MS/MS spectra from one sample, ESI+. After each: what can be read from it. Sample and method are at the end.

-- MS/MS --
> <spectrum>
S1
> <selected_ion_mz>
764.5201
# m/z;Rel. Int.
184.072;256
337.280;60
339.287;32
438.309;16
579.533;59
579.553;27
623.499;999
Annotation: Ion formula C43H75NO8P+; adduct and structure open. RT 366 s.

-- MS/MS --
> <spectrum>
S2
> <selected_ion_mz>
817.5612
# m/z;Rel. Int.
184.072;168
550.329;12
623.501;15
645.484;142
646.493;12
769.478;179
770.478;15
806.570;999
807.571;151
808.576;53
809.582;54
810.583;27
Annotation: Ion formula probably C45H80NNaO8P+. What was isolated is the M+1 isotope of that ion. RT 367 s.

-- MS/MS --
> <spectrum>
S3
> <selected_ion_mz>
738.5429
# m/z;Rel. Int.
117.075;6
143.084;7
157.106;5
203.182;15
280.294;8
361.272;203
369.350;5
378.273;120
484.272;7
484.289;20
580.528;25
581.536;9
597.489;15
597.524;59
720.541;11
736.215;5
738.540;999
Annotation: C42H77NO7P+; most likely C42H76NO7P as [M+H]+. No structure assigned. Likely class: Glycerophospholipids. This scan alone may not settle the call. (p = 0.86). RT 419 s.
Assigned peaks: m/z 738.540 C42H77NO7P+ precursor; m/z 597.524 C40H69O3+; m/z 597.489 C39H65O4+; m/z 580.528 C36H70NO4+; m/z 361.272 C23H37O3+

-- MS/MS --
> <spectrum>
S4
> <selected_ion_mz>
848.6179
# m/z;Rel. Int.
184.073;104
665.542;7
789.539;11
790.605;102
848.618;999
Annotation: Ion formula probably C49H87NO8P+. RT 427 s.
Assigned peaks: m/z 848.618 C49H87NO8P+ precursor; m/z 789.539 C46H78O8P+ (loss of C3H9N); m/z 184.073 C5H15NO4P+

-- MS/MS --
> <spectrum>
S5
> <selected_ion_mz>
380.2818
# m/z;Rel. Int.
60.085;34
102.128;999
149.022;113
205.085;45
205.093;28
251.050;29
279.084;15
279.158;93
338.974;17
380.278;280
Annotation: Low-mass fragments fit 102.128 C6H16N+. Tentative formulas, best first: C22H38NO4+ 0.43. RT 446 s.

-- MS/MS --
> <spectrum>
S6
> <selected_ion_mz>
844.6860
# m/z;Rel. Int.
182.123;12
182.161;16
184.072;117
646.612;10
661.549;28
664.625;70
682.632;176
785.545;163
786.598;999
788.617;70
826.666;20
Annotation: Ion formula C48H94NO10+; adduct and structure open. RT 460 s.

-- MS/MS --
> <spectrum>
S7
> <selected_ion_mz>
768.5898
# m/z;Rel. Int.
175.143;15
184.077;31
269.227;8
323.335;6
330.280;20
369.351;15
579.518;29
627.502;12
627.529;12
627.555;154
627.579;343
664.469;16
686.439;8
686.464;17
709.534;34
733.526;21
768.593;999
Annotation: Ion formula probably C44H83NO7P+. RT 462 s.

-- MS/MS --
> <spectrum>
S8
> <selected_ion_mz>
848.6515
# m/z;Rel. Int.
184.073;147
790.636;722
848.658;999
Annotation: Ion formula probably C50H91NO7P+. This scan alone may not settle the call. RT 463 s.

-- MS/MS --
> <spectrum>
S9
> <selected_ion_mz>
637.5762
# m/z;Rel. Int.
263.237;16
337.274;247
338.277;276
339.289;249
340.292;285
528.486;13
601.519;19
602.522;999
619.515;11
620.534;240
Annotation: Ion formula C40H77O5+; adduct and structure open. This scan alone may not settle the call. RT 467 s.

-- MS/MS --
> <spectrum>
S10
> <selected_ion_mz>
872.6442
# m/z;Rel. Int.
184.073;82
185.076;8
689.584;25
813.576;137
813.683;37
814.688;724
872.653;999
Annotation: Ion formula C50H92NNaO7P+; adduct and structure open. RT 470 s.

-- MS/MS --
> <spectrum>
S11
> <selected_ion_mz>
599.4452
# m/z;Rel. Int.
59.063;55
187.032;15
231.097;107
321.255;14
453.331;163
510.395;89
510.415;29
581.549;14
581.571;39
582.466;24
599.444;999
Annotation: Ion formula probably C39H60NaO3+. Another ion of the same compound would help confirm this. RT 484 s.

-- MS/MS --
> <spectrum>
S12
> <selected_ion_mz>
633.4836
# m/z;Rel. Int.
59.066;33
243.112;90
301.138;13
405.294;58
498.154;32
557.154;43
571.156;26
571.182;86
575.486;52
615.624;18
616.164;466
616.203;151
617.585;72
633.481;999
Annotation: Ion formula probably C37H70KO5+. Another ion of the same compound would help confirm this. RT 485 s.

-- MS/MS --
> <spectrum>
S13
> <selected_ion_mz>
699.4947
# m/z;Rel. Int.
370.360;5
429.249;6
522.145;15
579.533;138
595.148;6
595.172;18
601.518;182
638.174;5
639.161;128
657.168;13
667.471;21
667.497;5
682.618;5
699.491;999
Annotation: C37H73NaO8P+; most likely C37H73O8P as [M+Na]+. No structure assigned. Likely class: Glycerophospholipids. (p = 0.81). RT 490 s.
Assigned peaks: m/z 699.491 C37H73NaO8P+ precursor; m/z 667.471 C36H69NaO7P+ (loss of CH4O); m/z 601.518 C37H70NaO4+ (loss of H3PO4); m/z 579.533 C35H72NaO4+

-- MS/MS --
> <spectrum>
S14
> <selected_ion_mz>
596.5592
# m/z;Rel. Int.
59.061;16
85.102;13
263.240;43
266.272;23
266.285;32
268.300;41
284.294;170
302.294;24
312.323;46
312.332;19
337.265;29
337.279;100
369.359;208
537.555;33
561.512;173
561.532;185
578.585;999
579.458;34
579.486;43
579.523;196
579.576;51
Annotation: Ion formula C37H74NO4+; adduct and structure open. This scan alone may not settle the call. RT 493 s.

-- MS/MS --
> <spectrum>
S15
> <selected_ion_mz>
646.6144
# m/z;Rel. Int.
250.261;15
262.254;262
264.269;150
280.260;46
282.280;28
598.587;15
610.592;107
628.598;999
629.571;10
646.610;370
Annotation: Ion formula C42H80NO3+; adduct and structure open. RT 493 s.

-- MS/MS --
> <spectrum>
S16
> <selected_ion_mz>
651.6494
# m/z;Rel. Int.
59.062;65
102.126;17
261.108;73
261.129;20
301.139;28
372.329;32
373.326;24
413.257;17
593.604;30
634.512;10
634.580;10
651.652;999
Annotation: Ion formula probably C42H84NO3+. What was isolated is the M+1 isotope of that ion. RT 499 s.

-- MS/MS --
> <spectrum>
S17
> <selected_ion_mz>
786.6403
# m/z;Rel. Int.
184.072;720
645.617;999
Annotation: Ion formula probably C45H89NO7P+. This scan alone may not settle the call. (p = 0.72). RT 508 s.
Assigned peaks: m/z 645.617 C43H81O3+; m/z 184.072 C5H15NO4P+

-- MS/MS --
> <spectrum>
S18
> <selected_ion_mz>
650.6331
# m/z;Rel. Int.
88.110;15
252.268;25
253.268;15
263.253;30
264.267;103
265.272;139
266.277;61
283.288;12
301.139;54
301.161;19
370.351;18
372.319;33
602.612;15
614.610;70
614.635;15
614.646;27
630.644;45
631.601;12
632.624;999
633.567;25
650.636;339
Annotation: Ion formula probably C42H82NO3+. What was isolated is the M+2 isotope of that ion. RT 515 s.

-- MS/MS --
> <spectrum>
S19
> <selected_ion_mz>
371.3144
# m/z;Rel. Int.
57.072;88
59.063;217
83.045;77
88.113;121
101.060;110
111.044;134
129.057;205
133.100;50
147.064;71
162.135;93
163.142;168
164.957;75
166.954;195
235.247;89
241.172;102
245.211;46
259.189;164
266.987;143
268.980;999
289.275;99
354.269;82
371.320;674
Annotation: Ion formula probably C22H43O4+. This scan alone may not settle the call. RT 517 s.

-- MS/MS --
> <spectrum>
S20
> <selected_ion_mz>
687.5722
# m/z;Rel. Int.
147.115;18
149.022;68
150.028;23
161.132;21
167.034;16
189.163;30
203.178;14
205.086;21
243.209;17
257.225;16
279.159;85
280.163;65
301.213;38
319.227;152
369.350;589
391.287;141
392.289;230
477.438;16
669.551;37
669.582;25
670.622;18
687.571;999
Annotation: C47H75O3+; most likely C47H74O3 as [M+H]+. No structure assigned. (p = 0.90). RT 517 s.
Assigned peaks: m/z 687.571 C47H75O3+ precursor; m/z 369.350 C27H45+; m/z 319.227 C20H31O3+; m/z 189.163 C14H21+; m/z 149.022 C8H5O3+

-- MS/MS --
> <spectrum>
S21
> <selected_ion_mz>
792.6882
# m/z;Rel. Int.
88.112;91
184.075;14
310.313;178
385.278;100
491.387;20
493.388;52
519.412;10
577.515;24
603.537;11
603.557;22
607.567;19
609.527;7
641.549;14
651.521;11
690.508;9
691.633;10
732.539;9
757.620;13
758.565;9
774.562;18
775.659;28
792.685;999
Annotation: Neutral losses: NH3 to 775.659. Low-mass fragments fit 88.112 C5H14N+. RT 518 s.

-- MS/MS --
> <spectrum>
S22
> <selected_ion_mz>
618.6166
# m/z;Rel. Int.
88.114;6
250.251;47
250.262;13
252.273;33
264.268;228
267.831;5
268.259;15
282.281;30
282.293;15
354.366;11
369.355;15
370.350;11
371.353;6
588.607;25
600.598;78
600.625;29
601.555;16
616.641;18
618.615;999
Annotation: Ion formula C41H80NO2+; adduct and structure open. Likely class: Sphingolipids. This scan alone may not settle the call. (p = 0.98). RT 527 s.
Assigned peaks: m/z 618.615 C41H80NO2+ precursor; m/z 588.607 C40H78NO+ (loss of CH2O); m/z 264.268 C18H34N+; m/z 250.251 C17H32N+

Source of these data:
Species: Mus musculus
Treatment: high-fat diet plus streptozotocin
Strain: C57BL/6
Material: plasma
Time: 24 weeks of age
Dataset: Metabolomics Workbench ST000676 - GNPS - Effect of high fat diet and streptozotocin treatment on neuropathy
MassIVE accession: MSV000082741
